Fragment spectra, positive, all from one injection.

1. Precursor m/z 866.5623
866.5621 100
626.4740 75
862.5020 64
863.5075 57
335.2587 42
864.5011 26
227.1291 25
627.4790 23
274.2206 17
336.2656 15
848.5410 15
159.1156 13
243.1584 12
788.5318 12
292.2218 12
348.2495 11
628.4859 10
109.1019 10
Unknown. RT 7.4 min.

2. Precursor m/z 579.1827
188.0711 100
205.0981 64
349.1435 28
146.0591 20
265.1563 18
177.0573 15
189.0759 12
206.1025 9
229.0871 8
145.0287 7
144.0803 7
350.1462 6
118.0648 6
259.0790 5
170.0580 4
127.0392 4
Small ions: 144.0803 C10H10N+, 118.0648 C8H8N+. RT 1.1 min.

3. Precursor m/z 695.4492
361.2348 100 C20H34NaO4+
359.2202 72
360.2203 21
362.2371 17
357.3020 13
363.2104 9 C28H27+
Ion formula probably C40H64NaO8+. (p = 0.81). RT 7.1 min.

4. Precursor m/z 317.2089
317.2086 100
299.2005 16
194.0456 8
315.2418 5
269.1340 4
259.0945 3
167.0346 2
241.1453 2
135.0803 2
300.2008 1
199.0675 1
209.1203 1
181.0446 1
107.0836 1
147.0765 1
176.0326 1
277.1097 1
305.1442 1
Small ions: 147.0765 C5H11N2O3+, 135.0803 C9H11O+. RT 6.7 min.

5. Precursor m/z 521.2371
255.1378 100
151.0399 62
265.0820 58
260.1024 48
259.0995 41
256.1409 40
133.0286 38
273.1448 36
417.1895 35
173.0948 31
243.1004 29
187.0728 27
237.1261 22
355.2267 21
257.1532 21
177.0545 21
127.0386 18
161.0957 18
Small ions: 127.0386 C6H7O3+. RT 4.2 min.

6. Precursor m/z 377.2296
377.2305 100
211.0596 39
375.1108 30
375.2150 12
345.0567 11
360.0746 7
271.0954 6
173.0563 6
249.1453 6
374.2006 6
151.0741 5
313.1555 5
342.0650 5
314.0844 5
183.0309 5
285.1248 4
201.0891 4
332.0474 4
Ion formula probably C20H34NaO5+. RT 6.5 min.

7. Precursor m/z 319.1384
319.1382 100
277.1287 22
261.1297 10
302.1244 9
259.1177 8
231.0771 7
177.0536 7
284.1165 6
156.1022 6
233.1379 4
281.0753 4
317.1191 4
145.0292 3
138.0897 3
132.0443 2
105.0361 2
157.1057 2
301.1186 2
Precursor loses C2H2O to 277.1287, C2H4O2 to 259.1177, C3H2O3 to 233.1379. Small ions: 156.1022 C8H14NO2+. RT 1.5 min.

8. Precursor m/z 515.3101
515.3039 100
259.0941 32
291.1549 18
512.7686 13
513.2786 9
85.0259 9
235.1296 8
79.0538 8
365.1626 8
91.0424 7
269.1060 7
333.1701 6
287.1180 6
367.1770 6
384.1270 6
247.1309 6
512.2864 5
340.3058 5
Small ions: 79.0538 C6H7+. RT 7.8 min.

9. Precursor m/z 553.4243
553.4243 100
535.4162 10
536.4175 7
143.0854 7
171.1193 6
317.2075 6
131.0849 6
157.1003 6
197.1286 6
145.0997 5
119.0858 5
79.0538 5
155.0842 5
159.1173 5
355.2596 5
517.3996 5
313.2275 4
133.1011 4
Ion formula probably C36H57O4+. RT 6.7 min.

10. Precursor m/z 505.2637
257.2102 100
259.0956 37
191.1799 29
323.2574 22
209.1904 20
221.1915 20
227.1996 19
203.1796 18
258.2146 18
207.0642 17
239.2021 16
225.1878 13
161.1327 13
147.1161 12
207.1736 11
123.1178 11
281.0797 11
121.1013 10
Small ions: 161.1327 C12H17+, 147.1161 C11H15+, 121.1013 C9H13+. RT 3.0 min.

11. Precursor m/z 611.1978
303.0866 100 C16H15O6+
207.0651 66 C11H11O4+
301.0695 29 C16H13O6+
177.0550 23 C10H9O3+
465.1446 21
309.2781 16
291.2687 16
304.0896 15
350.1428 15
153.0177 14 C7H5O4+
349.1417 14
463.1252 13
351.1422 11
327.2930 10
466.1424 10
81.0685 10
609.2399 9
609.2751 9
[M+H]+ of C28H34O15; probably Hesperidin, COc1ccc(C2CC(=O)c3c(O)cc(OC4OC(COC5OC(C)C(O)C(O)C5O)C(O)C(O)C4O)cc3O2)cc1O or a near isomer. Class: Flavonoids. (p = 0.89). RT 3.1 min.
Structure candidates for C28H34O15 [M+H]+, most likely first: Hesperidin, COc1ccc(C2CC(=O)c3c(O)cc(OC4OC(COC5OC(C)C(O)C(O)C5O)C(O)C(O)C4O)cc3O2)cc1O 26%; Neohesperidin, COc1ccc(C2CC(=O)c3c(O)cc(OC4OC(CO)C(O)C(O)C4OC4OC(C)C(O)C(O)C4O)cc3O2)cc1O 5%; COc1cc(O)cc(C2CC(=O)c3c(O)cc(OC4OC(CO)C(O)C(O)C4OC4OC(C)C(O)C(O)C4O)cc3O2)c1 4%; Clematin, COc1cc(C2CC(=O)c3c(O)cc(OC4OC(COC5OC(C)C(O)C(O)C5O)C(O)C(O)C4O)cc3O2)ccc1O 4%; other 61%

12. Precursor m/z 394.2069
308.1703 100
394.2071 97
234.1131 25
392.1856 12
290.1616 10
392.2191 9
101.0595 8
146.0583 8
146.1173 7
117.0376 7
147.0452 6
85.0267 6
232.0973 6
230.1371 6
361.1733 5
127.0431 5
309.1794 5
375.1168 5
Small ions: 146.1173 C7H16NO2+, 101.0595 C5H9O2+. RT 1.2 min.

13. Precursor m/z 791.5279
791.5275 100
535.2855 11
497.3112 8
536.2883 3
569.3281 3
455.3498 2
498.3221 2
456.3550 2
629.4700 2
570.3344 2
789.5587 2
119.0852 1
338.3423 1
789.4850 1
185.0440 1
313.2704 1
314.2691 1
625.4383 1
Small ions: 119.0852 C9H11+. RT 11.3 min.

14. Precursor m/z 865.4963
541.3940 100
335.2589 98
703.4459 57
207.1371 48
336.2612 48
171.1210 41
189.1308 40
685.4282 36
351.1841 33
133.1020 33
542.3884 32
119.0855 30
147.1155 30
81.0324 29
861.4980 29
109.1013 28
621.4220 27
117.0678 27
Small ions: 119.0855 C9H11+, 109.1013 C8H13+. RT 8.4 min.

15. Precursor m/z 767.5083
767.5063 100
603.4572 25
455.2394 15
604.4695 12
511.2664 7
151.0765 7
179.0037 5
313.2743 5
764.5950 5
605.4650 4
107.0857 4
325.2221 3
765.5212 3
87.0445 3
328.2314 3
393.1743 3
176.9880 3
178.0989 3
Small ions: 107.0857 C8H11+, 87.0445 C4H7O2+. RT 12.0 min.

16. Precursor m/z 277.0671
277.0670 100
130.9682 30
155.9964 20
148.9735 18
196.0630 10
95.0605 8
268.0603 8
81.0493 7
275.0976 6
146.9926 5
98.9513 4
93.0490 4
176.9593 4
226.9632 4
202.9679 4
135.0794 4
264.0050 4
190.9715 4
No annotation. RT 7.0 min.

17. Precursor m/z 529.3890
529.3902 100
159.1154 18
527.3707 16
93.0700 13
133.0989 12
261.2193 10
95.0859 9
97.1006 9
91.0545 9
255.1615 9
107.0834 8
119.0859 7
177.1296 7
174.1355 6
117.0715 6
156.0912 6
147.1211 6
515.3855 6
Ion formula probably C33H53O5+. RT 9.8 min.

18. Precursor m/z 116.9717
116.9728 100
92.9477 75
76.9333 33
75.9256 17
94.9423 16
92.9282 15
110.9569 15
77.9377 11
Reads as inorganic or metal-containing ion. (p = 0.80). RT 14.6 min.

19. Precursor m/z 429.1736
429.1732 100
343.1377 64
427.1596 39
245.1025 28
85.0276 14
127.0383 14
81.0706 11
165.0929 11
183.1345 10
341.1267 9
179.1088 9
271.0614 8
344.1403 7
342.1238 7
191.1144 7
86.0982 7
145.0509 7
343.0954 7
Small ions: 145.0509 C7H5N4+. RT 2.5 min.

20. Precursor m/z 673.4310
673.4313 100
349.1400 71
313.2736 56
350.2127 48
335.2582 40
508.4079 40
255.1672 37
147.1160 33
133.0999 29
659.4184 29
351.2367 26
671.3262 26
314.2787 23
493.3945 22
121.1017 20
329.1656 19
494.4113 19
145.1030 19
Ion formula probably C39H61O9+. Another ion of the same compound would help confirm this. RT 9.8 min.

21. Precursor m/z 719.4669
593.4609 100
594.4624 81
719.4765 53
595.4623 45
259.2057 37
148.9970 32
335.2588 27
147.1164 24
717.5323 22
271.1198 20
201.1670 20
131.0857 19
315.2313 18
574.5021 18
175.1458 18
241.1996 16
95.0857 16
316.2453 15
Small ions: 147.1164 C11H15+, 131.0857 C10H11+, 95.0857 C7H11+. RT 12.4 min.

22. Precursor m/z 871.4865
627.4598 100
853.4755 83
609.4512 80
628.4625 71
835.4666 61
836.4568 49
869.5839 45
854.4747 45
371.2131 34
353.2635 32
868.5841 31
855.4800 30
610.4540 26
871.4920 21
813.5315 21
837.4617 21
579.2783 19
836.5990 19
Precursor loses H2O to 853.4755, 2 H2O to 835.4666. RT 10.2 min.

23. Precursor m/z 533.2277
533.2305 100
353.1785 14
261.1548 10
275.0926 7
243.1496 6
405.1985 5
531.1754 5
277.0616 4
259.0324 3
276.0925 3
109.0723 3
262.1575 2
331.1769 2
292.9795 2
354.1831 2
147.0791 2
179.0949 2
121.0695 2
Tentative formulas, best first: C22H37N4O9S+ (84% of fragment height). RT 7.0 min.

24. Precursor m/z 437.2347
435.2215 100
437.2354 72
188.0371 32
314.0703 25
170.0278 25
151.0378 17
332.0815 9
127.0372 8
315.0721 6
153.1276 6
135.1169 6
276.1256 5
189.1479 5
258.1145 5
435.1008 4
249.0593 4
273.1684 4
Small ions: 153.1276 C10H17O+, 135.1169 C10H15+. RT 2.0 min.

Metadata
Source: Citrus sinensis
Acquired on: maXis 4G
Preparation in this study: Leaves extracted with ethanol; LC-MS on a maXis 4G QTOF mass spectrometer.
Study design: Leaf tissue of sweet orange trees from orchards was profiled by untargeted metabolomics. Trees include huanglongbing (greening) affected trees and survivor trees with modest decline.
Sample: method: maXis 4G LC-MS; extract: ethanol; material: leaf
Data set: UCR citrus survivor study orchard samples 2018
